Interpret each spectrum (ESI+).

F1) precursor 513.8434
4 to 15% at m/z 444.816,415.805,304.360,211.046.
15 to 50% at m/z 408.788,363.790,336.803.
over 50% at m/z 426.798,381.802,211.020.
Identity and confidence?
Likely inorganic or metal-containing ion. Estimated probability 0.80. Elutes at 856 s.

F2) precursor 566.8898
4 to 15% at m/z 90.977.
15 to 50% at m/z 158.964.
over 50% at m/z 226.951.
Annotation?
Likely inorganic or metal-containing ion. Estimated probability 0.80. Elutes at 626 s.

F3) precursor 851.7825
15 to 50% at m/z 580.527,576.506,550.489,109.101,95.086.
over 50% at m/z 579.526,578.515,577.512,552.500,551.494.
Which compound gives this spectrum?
Fragments with one fitting formula: 109.101 C8H13+, 95.086 C7H11+. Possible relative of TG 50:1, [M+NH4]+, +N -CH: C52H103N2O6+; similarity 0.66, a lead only. Elutes at 503 s.

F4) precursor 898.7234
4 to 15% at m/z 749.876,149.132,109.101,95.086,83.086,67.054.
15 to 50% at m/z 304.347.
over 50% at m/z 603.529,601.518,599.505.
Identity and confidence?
Fragments with one fitting formula: 149.132 C11H17+, 109.101 C8H13+, 95.086 C7H11+, 83.086 C6H11+, 67.054 C5H7+. Elutes at 502 s.

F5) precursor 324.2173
up to 4% at m/z 264.270,205.086.
4 to 15% at m/z 212.976,212.951.
over 50% at m/z 149.024 [C8H5O3+].
Best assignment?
The ion is C18H30NO4+. This scan alone may not settle the call. Estimated probability 0.97. Elutes at 563 s.

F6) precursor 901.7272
up to 4% at m/z 749.874,601.516,597.491 [C39H65O4+],74.097.
4 to 15% at m/z 623.504,619.475 [C41H63O4+],599.506 [C39H67O4+],304.354.
15 to 50% at m/z 621.486.
over 50% at m/z 901.727 [C57H98NaO6+ (precursor)].
Which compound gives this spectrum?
Ion formula probably C57H98NaO6+. Elutes at 490 s.

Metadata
Organism or sample type: Komagataella phaffii
Instrument: Q Exactive HF
Study design: Lipidomics of the yeast Komagataella phaffii was used as a benchmark material to validate lipid class quantification. Six replicate data-dependent runs were acquired with two-dimensional HILIC and reverse-phase LC-MS/MS in positive ion mode. There are no experimental groups to compare.
Material: yeast cells lipid extract
Method: 2D HILIC-RP LC-MS/MS, positive mode, Q Exactive HF, data-dependent
Study: Komagataella phaffii lipids 2D RP HILIC
